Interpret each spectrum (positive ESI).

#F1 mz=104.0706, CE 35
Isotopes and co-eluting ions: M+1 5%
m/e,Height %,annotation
57.0340,17,C3H5O+ (loss of CH5NO)
58.0658,8,C3H8N+ (loss of CH2O2)
86.0604,100,C4H8NO+ (loss of H2O)
98.0621,4,
104.0707,83,C4H10NO2+ (precursor)
Assignment: Tentatively 3-aminoisobutanoic acid, CC(CN)C(=O)O or a related isomer (C4H9NO2, [M+H]+). Retention 0.8 min.
Candidates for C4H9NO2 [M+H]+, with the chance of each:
  3-aminoisobutanoic acid, CC(CN)C(=O)O (0.40)
  not listed (0.60)

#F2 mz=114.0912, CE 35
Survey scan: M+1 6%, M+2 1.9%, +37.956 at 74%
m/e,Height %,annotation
53.2146,40,
70.0657,81,C4H8N+ (loss of C2H4O)
74.5541,39,
88.0761,100,C4H10NO+ (loss of C2H2)
92.5048,41,
110.5238,42,
Assignment: C6H12NO+; most likely C6H11NO as [M+H]+. No structure assigned. Retention 0.8 min.
Candidates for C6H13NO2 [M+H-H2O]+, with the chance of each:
  4-(2-Hydroxyethyl)morpholine, OCCN1CCOCC1 (0.16)
  not listed (0.84)

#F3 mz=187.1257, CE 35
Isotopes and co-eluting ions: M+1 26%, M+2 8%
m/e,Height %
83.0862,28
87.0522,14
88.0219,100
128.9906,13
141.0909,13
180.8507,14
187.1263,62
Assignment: Low-mass fragments fit 83.0862 C6H11+. Retention 0.8 min.

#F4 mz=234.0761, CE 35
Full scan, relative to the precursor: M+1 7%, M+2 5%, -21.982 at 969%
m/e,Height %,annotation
112.0732,13,C4H11NNaO+
144.9925,100,C3H6NaO3S+ (loss of C4H11NO)
155.0703,4,
163.0041,4,C3H8NaO4S+ (loss of C4H9N)
173.0807,4,
217.1069,5,
234.0756,37,C7H17NNaO4S+ (precursor)
Assignment: [M+Na]+ of C7H17NO4S; best candidate, uncertain: C[N+](C)(CCO)CCCS(=O)(=O)[O-]. Retention 0.9 min.
Candidates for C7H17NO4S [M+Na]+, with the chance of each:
  C[N+](C)(CCO)CCCS(=O)(=O)[O-] (0.59)
  not listed (0.41)

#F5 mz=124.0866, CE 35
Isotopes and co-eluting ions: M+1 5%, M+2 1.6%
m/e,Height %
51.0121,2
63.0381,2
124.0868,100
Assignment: Best ion formula, uncertain: C6H10N3+. This scan alone may not settle the call. Retention 0.7 min.

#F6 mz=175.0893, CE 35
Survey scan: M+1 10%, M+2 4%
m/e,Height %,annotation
61.0449,4,
62.0389,3,
64.0844,4,
88.0219,86,C3H6NS+ (loss of C4H9NO)
130.0318,100,C5H8NOS+ (loss of C2H7N)
136.8422,5,
143.0163,4,
143.0290,4,
169.9140,4,
Assignment: [M+H]+ of C7H14N2OS; best candidate, uncertain: N,N-dimethylmorpholine-4-carbothioamide, CN(C)C(=S)N1CCOCC1. This scan alone may not settle the call. Retention 0.8 min.
Candidates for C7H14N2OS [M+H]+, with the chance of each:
  N,N-dimethylmorpholine-4-carbothioamide, CN(C)C(=S)N1CCOCC1 (0.55)
  not listed (0.45)

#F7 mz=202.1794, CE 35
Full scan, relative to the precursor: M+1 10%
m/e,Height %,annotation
61.9730,2,
62.0606,8,C2H8NO+
84.9263,3,
85.0653,3,C5H9O+
102.0915,34,C5H12NO+
161.9039,3,
202.1796,100,C11H24NO2+ (precursor)
Assignment: Likely 4-Hydroxy-1-(2-hydroxyethyl)-2,2,6,6-tetramethylpiperidine, CC1(C)CC(O)CC(C)(C)N1CCO (C11H23NO2, [M+H]+). Retention 0.8 min.
Candidates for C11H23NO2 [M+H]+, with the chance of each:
  4-Hydroxy-1-(2-hydroxyethyl)-2,2,6,6-tetramethylpiperidine, CC1(C)CC(O)CC(C)(C)N1CCO (0.77)
  1-(2-hydroxyethyl)-2,2,5,6-tetramethylpiperidin-4-ol, CC1C(O)CC(C)(C)N(CCO)C1C (0.04)
  1-(2-hydroxyethyl)-2,2,5,5-tetramethylpiperidin-4-ol, CC1(C)CN(CCO)C(C)(C)CC1O (0.04)
  not listed (0.15)

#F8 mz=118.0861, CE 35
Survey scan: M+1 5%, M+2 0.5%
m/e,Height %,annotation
51.5093,14,
57.2412,13,
60.0205,14,
74.0606,100,C3H8NO+ (loss of C2H4O)
77.6625,15,
91.2866,16,
100.8355,16,
102.5645,18,
Assignment: Ion formula C5H12NO2+; adduct and structure open. This scan alone may not settle the call. Retention 0.9 min.

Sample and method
Organism: Mus musculus
Mass spectrometer: Thermo Q Exactive Orbitrap
Study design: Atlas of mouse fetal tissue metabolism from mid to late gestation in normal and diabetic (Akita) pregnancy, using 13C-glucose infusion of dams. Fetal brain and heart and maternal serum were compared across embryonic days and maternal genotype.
Health: diabetic pregnancy (hyperglycemic)
Time: embryonic day 15
Material: maternal serum
Genotype: Akita diabetic dam
Treatment: 13C-glucose infusion of dam for 3 hours
Project: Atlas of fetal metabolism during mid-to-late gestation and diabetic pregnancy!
